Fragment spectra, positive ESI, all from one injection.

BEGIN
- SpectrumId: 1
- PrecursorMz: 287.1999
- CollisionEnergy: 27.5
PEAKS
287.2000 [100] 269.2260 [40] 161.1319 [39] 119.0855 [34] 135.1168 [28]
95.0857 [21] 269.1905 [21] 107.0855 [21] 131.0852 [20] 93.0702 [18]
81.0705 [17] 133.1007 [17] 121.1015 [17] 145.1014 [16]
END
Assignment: Composition C19H27O2+; not identified further. Confidence 0.98.
Annotated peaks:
287.2000 precursor
269.1905 C19H25O+ (loss of H2O)
161.1319 C12H17+
145.1014 C11H13+
135.1168 C10H15+
133.1007 C10H13+
131.0852 C10H11+
121.1015 C9H13+
119.0855 C9H11+
107.0855 C8H11+
95.0857 C7H11+
93.0702 C7H9+
81.0705 C6H9+

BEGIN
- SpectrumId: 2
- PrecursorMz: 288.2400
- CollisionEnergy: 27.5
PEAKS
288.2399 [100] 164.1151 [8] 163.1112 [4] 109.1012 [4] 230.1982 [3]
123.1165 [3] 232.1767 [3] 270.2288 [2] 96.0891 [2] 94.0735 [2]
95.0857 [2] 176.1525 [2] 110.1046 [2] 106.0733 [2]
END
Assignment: Neutral losses: H2O to 270.2288, C4H8 to 232.1767. Small ions: 123.1165 C9H15+, 109.1012 C8H13+, 95.0857 C7H11+.

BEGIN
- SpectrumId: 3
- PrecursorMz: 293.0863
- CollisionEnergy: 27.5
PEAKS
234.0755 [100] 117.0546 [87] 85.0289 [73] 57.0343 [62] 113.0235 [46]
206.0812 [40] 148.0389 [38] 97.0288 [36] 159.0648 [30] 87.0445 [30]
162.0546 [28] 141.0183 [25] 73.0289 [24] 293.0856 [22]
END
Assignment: Ion formula probably C11H17O9+. Confidence 0.64.
Annotated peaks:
293.0856 precursor
159.0648 C7H11O4+
141.0183 C6H5O4+
117.0546 C5H9O3+
113.0235 C5H5O3+
97.0288 C5H5O2+
87.0445 C4H7O2+
85.0289 C4H5O2+
73.0289 C3H5O2+
57.0343 C3H5O+

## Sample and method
Organism listed for the study: Oryza sativa
Acquired on: Q Exactive
Dataset: Reference metabolome of Oryza sativa, several tissues, redundant spectra removed
